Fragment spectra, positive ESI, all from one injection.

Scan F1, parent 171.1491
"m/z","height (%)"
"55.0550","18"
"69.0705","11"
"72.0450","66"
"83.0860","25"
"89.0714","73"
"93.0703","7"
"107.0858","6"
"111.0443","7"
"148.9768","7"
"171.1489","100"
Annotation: Likely formula C9H18N2O ([M+H]+, ion C9H19N2O+). Estimated probability 0.88. Eluted at 130 s.
Peak assignments: m/z 55.0550 C4H7+ | m/z 69.0705 C5H9+ | m/z 72.0450 C3H6NO+ (C6H13N lost) | m/z 83.0860 C6H11+ (C3H8N2O lost) | m/z 89.0714 C3H9N2O+ (C6H10 lost) | m/z 93.0703 C7H9+ (C2H10N2O lost) | m/z 107.0858 C8H11+ (CH8N2O lost) | m/z 171.1489 C9H19N2O+ precursor
Possible structures for C9H18N2O [M+H]+ (probability): 3-Cyclohexyl-1,1-dimethylurea, CN(C)C(=O)NC1CCCCC1 47% | not listed 53%

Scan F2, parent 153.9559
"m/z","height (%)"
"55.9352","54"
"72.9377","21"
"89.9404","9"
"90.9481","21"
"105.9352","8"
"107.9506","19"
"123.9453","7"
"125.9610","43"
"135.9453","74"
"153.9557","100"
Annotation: Reads as iron adduct ion (FeC2H5NO2Na+). Estimated probability 0.97. Eluted at 130 s.

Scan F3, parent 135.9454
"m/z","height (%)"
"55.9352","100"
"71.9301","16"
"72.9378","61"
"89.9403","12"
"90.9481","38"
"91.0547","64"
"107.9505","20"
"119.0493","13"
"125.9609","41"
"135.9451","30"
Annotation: Likely inorganic or metal-containing ion. Estimated probability 0.80. Eluted at 131 s.

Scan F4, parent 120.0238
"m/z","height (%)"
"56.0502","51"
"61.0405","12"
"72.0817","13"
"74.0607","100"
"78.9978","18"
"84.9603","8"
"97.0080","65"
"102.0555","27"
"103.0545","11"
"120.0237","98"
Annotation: Unknown. Eluted at 132 s.

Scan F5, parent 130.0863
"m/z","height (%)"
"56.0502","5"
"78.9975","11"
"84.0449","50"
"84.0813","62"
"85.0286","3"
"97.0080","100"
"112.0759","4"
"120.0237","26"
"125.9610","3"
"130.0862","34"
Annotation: Ion formula C6H12NO2+; adduct and structure open. Eluted at 132 s.

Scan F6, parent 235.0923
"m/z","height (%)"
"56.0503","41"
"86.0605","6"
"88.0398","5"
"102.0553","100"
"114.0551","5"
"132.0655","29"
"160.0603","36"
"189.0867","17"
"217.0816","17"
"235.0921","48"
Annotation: Likely Ethylenediaminetriacetic acid, O=C(O)CNCCN(CC(=O)O)CC(=O)O (C8H14N2O6, [M+H]+). Estimated probability 0.71. Eluted at 133 s.
Peak assignments: m/z 56.0503 C3H6N+ | m/z 86.0605 C4H8NO+ | m/z 88.0398 C3H6NO2+ | m/z 102.0553 C4H8NO2+ | m/z 114.0551 C5H8NO2+ | m/z 132.0655 C5H10NO3+ | m/z 160.0603 C6H10NO4+ (C2H5NO2 lost) | m/z 189.0867 C7H13N2O4+ (CH2O2 lost) | m/z 217.0816 C8H13N2O5+ (H2O lost) | m/z 235.0921 C8H15N2O6+ precursor
Possible structures for C8H14N2O6 [M+H]+ (probability): Ethylenediaminetriacetic acid, O=C(O)CNCCN(CC(=O)O)CC(=O)O 71% | not listed 29%

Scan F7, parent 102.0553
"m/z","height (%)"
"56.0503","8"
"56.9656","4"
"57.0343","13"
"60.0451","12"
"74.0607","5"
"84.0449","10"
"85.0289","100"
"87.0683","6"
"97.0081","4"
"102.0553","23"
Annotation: Likely formula C4H7NO2 ([M+H]+, ion C4H8NO2+). Estimated probability 0.75. Eluted at 133 s.
Peak assignments: m/z 56.0503 C3H6N+ (CH2O2 lost) | m/z 57.0343 C3H5O+ (CH3NO lost) | m/z 60.0451 C2H6NO+ (C2H2O lost) | m/z 74.0607 C3H8NO+ (CO lost) | m/z 84.0449 C4H6NO+ (H2O lost) | m/z 85.0289 C4H5O2+ (NH3 lost) | m/z 102.0553 C4H8NO2+ precursor
Possible structures for C4H7NO2 [M+H]+ (probability): Acetoacetamide, CC(=O)CC(N)=O 27% | not listed 73%

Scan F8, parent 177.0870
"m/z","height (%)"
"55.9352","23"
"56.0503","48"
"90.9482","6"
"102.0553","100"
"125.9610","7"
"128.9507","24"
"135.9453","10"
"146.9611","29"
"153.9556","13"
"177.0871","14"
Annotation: Likely Ethylenediaminediacetic acid, O=C(O)CNCCNCC(=O)O (C6H12N2O4, [M+H]+). Likely class: Carboxylic acids and derivatives. Estimated probability 0.71. Eluted at 133 s.
Peak assignments: m/z 56.0503 C3H6N+ | m/z 102.0553 C4H8NO2+ (C2H5NO2 lost) | m/z 177.0871 C6H13N2O4+ precursor
Possible structures for C6H12N2O4 [M+H]+ (probability): Ethylenediaminediacetic acid, O=C(O)CNCCNCC(=O)O 71% | 2-amino-4-(2-aminoacetyl)oxybutanoic acid, NCC(=O)OCCC(N)C(=O)O 5% | not listed 24%

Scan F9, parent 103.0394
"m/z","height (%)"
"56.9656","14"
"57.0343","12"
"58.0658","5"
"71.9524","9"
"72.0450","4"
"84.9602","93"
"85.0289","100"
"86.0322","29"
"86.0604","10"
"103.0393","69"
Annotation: Likely formula C4H6O3 ([M+H]+, ion C4H7O3+). Eluted at 133 s.

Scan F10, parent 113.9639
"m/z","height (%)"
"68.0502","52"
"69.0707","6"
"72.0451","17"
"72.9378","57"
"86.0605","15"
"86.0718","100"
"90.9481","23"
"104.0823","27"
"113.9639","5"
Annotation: Reads as iron adduct ion (FeC2H4NO+). This scan alone may not settle the call. Estimated probability 0.95. Eluted at 133 s.

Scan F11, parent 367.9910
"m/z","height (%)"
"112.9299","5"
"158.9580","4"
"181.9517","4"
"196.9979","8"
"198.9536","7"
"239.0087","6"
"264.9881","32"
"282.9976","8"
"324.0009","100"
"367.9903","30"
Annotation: Reads as iron adduct ion (FeC9H14NO11+). Estimated probability 0.80. Eluted at 134 s.

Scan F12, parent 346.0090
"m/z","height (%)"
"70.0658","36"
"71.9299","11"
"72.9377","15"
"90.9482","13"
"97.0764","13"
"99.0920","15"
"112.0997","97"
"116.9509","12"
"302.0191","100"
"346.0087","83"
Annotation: Reads as iron adduct ion (FeC10H14N2O8+). Estimated probability 0.67. Eluted at 135 s.

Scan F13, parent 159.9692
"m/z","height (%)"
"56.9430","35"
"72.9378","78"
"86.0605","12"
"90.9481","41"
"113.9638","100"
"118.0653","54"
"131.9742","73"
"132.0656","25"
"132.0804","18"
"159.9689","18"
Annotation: Likely inorganic or metal-containing ion. Estimated probability 0.80. Eluted at 135 s.

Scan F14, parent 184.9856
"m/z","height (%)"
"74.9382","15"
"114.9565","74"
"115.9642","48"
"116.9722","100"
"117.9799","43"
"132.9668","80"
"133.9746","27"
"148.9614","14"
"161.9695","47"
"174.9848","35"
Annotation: Likely inorganic or metal-containing ion. Estimated probability 0.80. Eluted at 135 s.

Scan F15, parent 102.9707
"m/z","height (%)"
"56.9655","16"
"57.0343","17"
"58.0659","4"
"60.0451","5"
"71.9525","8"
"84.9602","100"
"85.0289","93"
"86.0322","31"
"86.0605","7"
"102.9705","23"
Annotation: Likely inorganic or metal-containing ion. Estimated probability 0.80. Eluted at 135 s.

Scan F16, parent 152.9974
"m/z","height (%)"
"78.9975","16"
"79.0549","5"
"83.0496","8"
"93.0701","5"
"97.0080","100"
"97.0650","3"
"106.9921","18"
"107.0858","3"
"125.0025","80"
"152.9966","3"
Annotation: Likely metal adduct ion. Estimated probability 0.77. Eluted at 135 s.

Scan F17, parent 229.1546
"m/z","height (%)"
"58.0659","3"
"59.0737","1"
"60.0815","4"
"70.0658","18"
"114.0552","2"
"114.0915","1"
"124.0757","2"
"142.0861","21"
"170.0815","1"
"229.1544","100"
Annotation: Likely Tmap, CC(C(=O)N1CCCC1C(=O)[O-])[N+](C)(C)C (C11H21N2O3, [M]+). Estimated probability 0.70. Eluted at 136 s.
Peak assignments: m/z 58.0659 C3H8N+ | m/z 60.0815 C3H10N+ protonated trimethylamine | m/z 70.0658 C4H8N+ pyrrolinium (proline/pyrrolidine immonium) | m/z 114.0552 C5H8NO2+ | m/z 124.0757 C7H10NO+ | m/z 142.0861 C7H12NO2+ (C4H9NO lost) | m/z 170.0815 C8H12NO3+ (C3H9N lost) | m/z 229.1544 C11H21N2O3+ precursor
Possible structures for C11H20N2O3 [M]+ (probability): Tmap, CC(C(=O)N1CCCC1C(=O)[O-])[N+](C)(C)C 70% | not listed 30%

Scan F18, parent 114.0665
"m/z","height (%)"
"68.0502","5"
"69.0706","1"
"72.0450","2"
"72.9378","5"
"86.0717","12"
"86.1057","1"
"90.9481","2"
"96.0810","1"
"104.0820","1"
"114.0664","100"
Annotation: Tentatively Creatinine, CN1CC(=O)NC1=N (C4H7N3O, [M+H]+). Eluted at 136 s.

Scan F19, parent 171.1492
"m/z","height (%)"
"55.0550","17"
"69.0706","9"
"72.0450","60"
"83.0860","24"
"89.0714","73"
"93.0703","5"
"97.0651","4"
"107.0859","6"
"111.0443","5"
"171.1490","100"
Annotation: Likely formula C9H18N2O ([M+H]+, ion C9H19N2O+). Estimated probability 0.89. Eluted at 136 s.
Peak assignments: m/z 55.0550 C4H7+ | m/z 69.0706 C5H9+ | m/z 72.0450 C3H6NO+ (C6H13N lost) | m/z 83.0860 C6H11+ (C3H8N2O lost) | m/z 89.0714 C3H9N2O+ (C6H10 lost) | m/z 93.0703 C7H9+ (C2H10N2O lost) | m/z 97.0651 C6H9O+ (C3H10N2 lost) | m/z 107.0859 C8H11+ (CH8N2O lost) | m/z 171.1490 C9H19N2O+ precursor
Possible structures for C9H18N2O [M+H]+ (probability): 3-Cyclohexyl-1,1-dimethylurea, CN(C)C(=O)NC1CCCCC1 48% | not listed 52%

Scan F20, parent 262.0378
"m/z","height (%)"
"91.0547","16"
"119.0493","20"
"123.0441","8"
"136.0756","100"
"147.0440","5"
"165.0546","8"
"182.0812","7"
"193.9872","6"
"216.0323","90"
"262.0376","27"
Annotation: Likely tyrosine O-sulfate, NC(Cc1ccc(OS(=O)(=O)O)cc1)C(=O)O (C9H11NO6S, [M+H]+). Likely class: Carboxylic acids and derivatives. Estimated probability 0.77. Eluted at 137 s.
Peak assignments: m/z 91.0547 C7H7+ benzyl/tropylium | m/z 119.0493 C8H7O+ | m/z 123.0441 C7H7O2+ | m/z 136.0756 C8H10NO+ tyrosine immonium | m/z 165.0546 C9H9O3+ (H3NO3S lost) | m/z 182.0812 C9H12NO3+ (SO3 lost) | m/z 216.0323 C8H10NO4S+ (CH2O2 lost) | m/z 262.0376 C9H12NO6S+ precursor
Possible structures for C9H11NO6S [M+H]+ (probability): tyrosine O-sulfate, NC(Cc1ccc(OS(=O)(=O)O)cc1)C(=O)O 77% | not listed 23%

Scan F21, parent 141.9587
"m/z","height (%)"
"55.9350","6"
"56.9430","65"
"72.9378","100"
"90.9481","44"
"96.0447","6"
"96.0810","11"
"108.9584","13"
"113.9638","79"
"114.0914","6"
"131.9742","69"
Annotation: Likely inorganic or metal-containing ion. Estimated probability 0.80. Eluted at 137 s.

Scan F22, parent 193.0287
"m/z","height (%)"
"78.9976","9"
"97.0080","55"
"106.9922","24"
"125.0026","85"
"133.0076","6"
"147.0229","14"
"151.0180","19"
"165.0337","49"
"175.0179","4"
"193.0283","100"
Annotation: Losses from the precursor: CO to 165.0337, C2H2O to 151.0180, CH2O2 to 147.0229. Eluted at 138 s.

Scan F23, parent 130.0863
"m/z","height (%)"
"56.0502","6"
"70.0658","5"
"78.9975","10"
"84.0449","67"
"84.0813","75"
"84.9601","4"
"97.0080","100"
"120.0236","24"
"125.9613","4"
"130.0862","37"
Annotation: Ion formula C6H12NO2+; adduct and structure open. Estimated probability 1.00. Eluted at 138 s.
Peak assignments: m/z 56.0502 C3H6N+ (C3H6O2 lost) | m/z 70.0658 C4H8N+ (C2H4O2 lost) | m/z 84.0449 C4H6NO+ (C2H6O lost) | m/z 84.0813 C5H10N+ (CH2O2 lost) | m/z 130.0862 C6H12NO2+ precursor
Possible structures for C6H11NO2 [M+H]+ (probability): Pipecolic acid, O=C(O)C1CCCCN1 29% | 2-iminohexanoic acid, CCCCC(=N)C(=O)O 4% | 2-imino-3-methylpentanoic acid, CCC(C)C(=N)C(=O)O 3% | not listed 64%

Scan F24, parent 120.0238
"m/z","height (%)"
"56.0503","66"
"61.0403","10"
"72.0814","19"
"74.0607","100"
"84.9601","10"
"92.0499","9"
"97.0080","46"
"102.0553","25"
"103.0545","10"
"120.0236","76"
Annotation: Unknown. Eluted at 138 s.

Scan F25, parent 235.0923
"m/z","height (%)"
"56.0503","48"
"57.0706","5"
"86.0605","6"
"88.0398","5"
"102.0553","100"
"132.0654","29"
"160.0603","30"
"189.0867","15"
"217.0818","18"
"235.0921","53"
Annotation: Likely Ethylenediaminetriacetic acid, O=C(O)CNCCN(CC(=O)O)CC(=O)O (C8H14N2O6, [M+H]+). Likely class: Carboxylic acids and derivatives. Estimated probability 0.71. Eluted at 139 s.
Peak assignments: m/z 56.0503 C3H6N+ | m/z 57.0706 C4H9+ | m/z 86.0605 C4H8NO+ | m/z 88.0398 C3H6NO2+ | m/z 102.0553 C4H8NO2+ | m/z 132.0654 C5H10NO3+ | m/z 160.0603 C6H10NO4+ (C2H5NO2 lost) | m/z 189.0867 C7H13N2O4+ (CH2O2 lost) | m/z 217.0818 C8H13N2O5+ (H2O lost) | m/z 235.0921 C8H15N2O6+ precursor
Possible structures for C8H14N2O6 [M+H]+ (probability): Ethylenediaminetriacetic acid, O=C(O)CNCCN(CC(=O)O)CC(=O)O 71% | not listed 29%

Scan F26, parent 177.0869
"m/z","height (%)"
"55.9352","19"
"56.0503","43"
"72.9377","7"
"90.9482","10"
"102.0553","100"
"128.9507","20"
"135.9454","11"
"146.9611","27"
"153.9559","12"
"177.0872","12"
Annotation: Likely Ethylenediaminediacetic acid, O=C(O)CNCCNCC(=O)O (C6H12N2O4, [M+H]+). Estimated probability 0.71. Eluted at 139 s.
Peak assignments: m/z 56.0503 C3H6N+ | m/z 102.0553 C4H8NO2+ (C2H5NO2 lost) | m/z 177.0872 C6H13N2O4+ precursor
Possible structures for C6H12N2O4 [M+H]+ (probability): Ethylenediaminediacetic acid, O=C(O)CNCCNCC(=O)O 71% | 2-amino-4-(2-aminoacetyl)oxybutanoic acid, NCC(=O)OCCC(N)C(=O)O 5% | not listed 24%

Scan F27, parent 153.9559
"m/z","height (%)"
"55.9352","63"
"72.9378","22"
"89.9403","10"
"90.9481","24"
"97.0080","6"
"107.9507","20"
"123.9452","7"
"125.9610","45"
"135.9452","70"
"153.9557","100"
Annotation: Reads as iron adduct ion (FeC2H5NO2Na+). Estimated probability 0.97. Eluted at 140 s.

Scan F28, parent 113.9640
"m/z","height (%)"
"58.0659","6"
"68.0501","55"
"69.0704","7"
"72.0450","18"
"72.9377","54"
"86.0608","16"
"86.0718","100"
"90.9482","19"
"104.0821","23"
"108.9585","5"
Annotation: Reads as iron adduct ion (FeC2H4NO+). Estimated probability 0.97. Eluted at 140 s.

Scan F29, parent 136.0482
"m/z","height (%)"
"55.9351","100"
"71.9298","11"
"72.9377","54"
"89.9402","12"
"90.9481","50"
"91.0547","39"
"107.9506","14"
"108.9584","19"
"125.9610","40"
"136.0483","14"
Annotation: Ion formula C4H7N3NaO+; adduct and structure open. This ion alone may not settle the call. Eluted at 140 s.

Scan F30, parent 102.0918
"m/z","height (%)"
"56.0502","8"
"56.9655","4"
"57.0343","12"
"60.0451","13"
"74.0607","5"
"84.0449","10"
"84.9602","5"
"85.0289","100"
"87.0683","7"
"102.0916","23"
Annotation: Ion formula C5H12NO+; adduct and structure open. Some main peaks are unassigned, so the spectrum may be mixed. Eluted at 140 s.

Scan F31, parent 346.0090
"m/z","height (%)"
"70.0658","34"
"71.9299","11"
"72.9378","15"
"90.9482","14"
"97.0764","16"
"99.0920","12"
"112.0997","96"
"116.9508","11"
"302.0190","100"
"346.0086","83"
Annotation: Reads as iron adduct ion (FeC10H14N2O8+). Estimated probability 0.67. Eluted at 141 s.

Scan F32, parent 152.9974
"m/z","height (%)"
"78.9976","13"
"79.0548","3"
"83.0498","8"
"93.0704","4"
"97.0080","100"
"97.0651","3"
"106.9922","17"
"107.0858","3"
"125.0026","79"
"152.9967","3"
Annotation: Likely metal adduct ion. Estimated probability 0.77. Eluted at 141 s.

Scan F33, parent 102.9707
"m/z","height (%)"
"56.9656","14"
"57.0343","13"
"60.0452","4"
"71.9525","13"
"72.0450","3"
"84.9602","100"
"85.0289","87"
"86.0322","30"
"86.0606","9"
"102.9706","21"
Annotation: Losses from the precursor: H2O to 84.9602, CH2O2 to 56.9656. Eluted at 141 s.

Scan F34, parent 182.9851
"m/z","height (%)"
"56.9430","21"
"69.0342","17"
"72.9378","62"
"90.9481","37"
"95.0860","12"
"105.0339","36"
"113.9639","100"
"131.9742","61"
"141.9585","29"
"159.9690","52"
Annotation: Likely inorganic or metal-containing ion. This scan alone may not settle the call. Estimated probability 0.78. Eluted at 141 s.

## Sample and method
Organism: Homo sapiens
Study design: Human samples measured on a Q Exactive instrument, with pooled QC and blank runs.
Method: Q Exactive
Title: data grenoble-08-06-2020-blabla
